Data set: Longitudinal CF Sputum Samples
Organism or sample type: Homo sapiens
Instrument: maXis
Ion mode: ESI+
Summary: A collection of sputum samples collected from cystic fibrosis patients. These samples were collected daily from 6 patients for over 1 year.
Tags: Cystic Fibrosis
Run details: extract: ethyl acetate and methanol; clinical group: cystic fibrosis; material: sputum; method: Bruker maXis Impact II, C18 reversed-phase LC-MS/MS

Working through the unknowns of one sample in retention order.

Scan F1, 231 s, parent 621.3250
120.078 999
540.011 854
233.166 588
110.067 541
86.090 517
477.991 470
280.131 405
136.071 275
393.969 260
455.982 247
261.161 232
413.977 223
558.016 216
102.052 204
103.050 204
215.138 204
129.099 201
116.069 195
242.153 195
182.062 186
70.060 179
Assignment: Tentative composition C29H45N6O9+. A better scan would help confirm this.

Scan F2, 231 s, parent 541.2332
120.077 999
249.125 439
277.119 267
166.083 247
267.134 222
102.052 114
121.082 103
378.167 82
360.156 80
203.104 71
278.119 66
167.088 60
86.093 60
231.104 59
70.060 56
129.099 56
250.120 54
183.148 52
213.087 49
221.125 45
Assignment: C24H37N4O8S+; most likely C24H36N4O8S as [M+H]+. No structure assigned. A better scan would help confirm this. Estimated probability 0.76.
Structure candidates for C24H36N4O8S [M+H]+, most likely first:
CSCCC(NC(=O)C(CC(C)C)NC(=O)C(Cc1ccc(O)cc1)NC(=O)C(N)CC(=O)O)C(=O)O (in silico) (0.07)
CCC(C)C(NC(=O)C(Cc1ccc(O)cc1)NC(=O)C(N)CC(=O)O)C(=O)NC(CCSC)C(=O)O (in silico) (0.06)
other (0.87)
Peak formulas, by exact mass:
120.077: C3H10N3O2+
166.083: C4H12N3O4+
183.148: C10H19N2O+
213.087: C9H13N2O4+
221.125: C7H17N4O4+
231.104: C11H19O3S+
267.134: C13H19N2O4+
277.119: C14H17N2O4+

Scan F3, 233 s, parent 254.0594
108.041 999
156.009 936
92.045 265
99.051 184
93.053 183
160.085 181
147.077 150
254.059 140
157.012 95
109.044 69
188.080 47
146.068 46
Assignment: C10H12N3O3S+; most likely C10H11N3O3S as [M+H]+. No structure assigned.
